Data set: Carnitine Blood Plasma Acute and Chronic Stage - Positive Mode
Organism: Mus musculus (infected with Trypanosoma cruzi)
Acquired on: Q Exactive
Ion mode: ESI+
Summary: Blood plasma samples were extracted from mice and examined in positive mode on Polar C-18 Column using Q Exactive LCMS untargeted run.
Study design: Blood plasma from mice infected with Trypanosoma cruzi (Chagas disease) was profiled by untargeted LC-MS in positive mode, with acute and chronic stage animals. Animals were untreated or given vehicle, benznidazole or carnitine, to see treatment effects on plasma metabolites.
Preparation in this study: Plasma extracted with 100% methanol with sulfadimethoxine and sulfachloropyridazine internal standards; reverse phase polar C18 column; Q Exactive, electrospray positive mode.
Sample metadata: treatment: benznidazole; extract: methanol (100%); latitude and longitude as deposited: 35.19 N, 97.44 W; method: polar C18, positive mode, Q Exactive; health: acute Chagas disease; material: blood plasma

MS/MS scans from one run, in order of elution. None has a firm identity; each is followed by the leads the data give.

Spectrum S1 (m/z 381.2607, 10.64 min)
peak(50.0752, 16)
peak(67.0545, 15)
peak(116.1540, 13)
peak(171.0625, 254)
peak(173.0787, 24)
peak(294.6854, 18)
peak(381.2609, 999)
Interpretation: Small ions: 67.0545 C5H7+. Formula candidates: C20H38NaO5+ (67% of fragment height).

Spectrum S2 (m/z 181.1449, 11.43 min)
peak(56.0502, 121) <C3H6N+>
peak(57.0455, 130) <C2H5N2+>
peak(57.9355, 151)
peak(59.0611, 104) <C2H7N2+>
peak(68.0501, 91) <C4H6N+>
peak(70.0658, 204) <C4H8N+>
peak(95.0607, 120) <C5H7N2+ (loss of C4H10N2)>
peak(97.0764, 254) <C5H9N2+ (loss of C4H8N2)>
peak(98.0717, 161) <C4H8N3+ (loss of C5H9N)>
peak(98.9617, 114)
peak(99.0557, 999)
peak(109.0764, 80) <C6H9N2+ (loss of C3H8N2)>
peak(110.0718, 112) <C5H8N3+ (loss of C4H9N)>
peak(111.0918, 148) <C6H11N2+ (loss of C3H6N2)>
peak(111.9685, 137)
peak(112.0872, 153) <C5H10N3+ (loss of C4H7N)>
peak(116.9721, 756)
peak(122.0715, 254) <C6H8N3+ (loss of C3H9N)>
peak(123.0919, 337) <C7H11N2+ (loss of C2H6N2)>
peak(124.0873, 129) <C6H10N3+ (loss of C3H7N)>
peak(136.0867, 92) <C7H10N3+ (loss of C2H7N)>
peak(138.1025, 283) <C7H12N3+ (loss of C2H5N)>
peak(139.0618, 116)
peak(139.0977, 345) <C6H11N4+ (loss of C3H6)>
peak(139.9878, 503)
peak(140.1183, 81) <C7H14N3+ (loss of C2H3N)>
peak(164.1180, 359) <C9H14N3+ (loss of NH3)>
peak(181.1446, 573) <C9H17N4+ precursor>
Interpretation: Tentative composition C9H17N4+.

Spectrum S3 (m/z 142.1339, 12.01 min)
peak(55.0550, 202) <C4H7+ (loss of C3H9N3)>
peak(56.0501, 362) <C3H6N+ (loss of C4H10N2)>
peak(58.0659, 165) <C3H8N+ (loss of C4H8N2)>
peak(59.0611, 612) <C2H7N2+ (loss of C5H9N)>
peak(59.9310, 469)
peak(60.0451, 295)
peak(70.0657, 546) <C4H8N+ (loss of C3H8N2)>
peak(72.0813, 176) <C4H10N+ (loss of C3H6N2)>
peak(83.0608, 236) <C4H7N2+ (loss of C3H9N)>
peak(83.0859, 173) <C6H11+ (loss of CH5N3)>
peak(84.0813, 763) <C5H10N+ (loss of C2H6N2)>
peak(86.0604, 93)
peak(96.0812, 78) <C6H10N+ (loss of CH6N2)>
peak(97.0765, 229) <C5H9N2+ (loss of C2H7N)>
peak(98.0718, 183) <C4H8N3+ (loss of C3H8)>
peak(99.0922, 177) <C5H11N2+ (loss of C2H5N)>
peak(100.0509, 725)
peak(100.0873, 614) <C4H10N3+ (loss of C3H6)>
peak(100.1124, 181) <C6H14N+ (loss of CH2N2)>
peak(100.9573, 80)
peak(111.0920, 299) <C6H11N2+ (loss of CH5N)>
peak(112.0870, 348) <C5H10N3+ (loss of C2H6)>
peak(113.9639, 219)
peak(114.0915, 87)
peak(118.9675, 999)
peak(124.0869, 144)
peak(125.1073, 515) <C7H13N2+ (loss of NH3)>
peak(142.1340, 531) <C7H16N3+ precursor>
Interpretation: Composition C7H16N3+; not identified further.

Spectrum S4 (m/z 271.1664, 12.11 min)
peak(59.9771, 6)
peak(66.0344, 65) <C4H4N+>
peak(75.0529, 7)
peak(83.0608, 13)
peak(84.9435, 7)
peak(95.0858, 8)
peak(107.0606, 78) <C6H7N2+>
peak(116.9719, 19)
peak(123.0917, 15)
peak(124.0871, 292) <C6H10N3+>
peak(131.0605, 14)
peak(135.0030, 43)
peak(148.0868, 430) <C8H10N3+>
peak(149.0713, 9)
peak(172.0870, 80) <C10H10N3+ (loss of C4H9N3)>
peak(189.1135, 202) <C10H13N4+ (loss of C4H6N2)>
peak(213.1136, 150) <C12H13N4+ (loss of C2H6N2)>
peak(230.1160, 11)
peak(230.1395, 162)
peak(240.2334, 14)
peak(254.1394, 65)
peak(271.1666, 999) <C14H19N6+ precursor>
Interpretation: Tentative composition C14H19N6+.
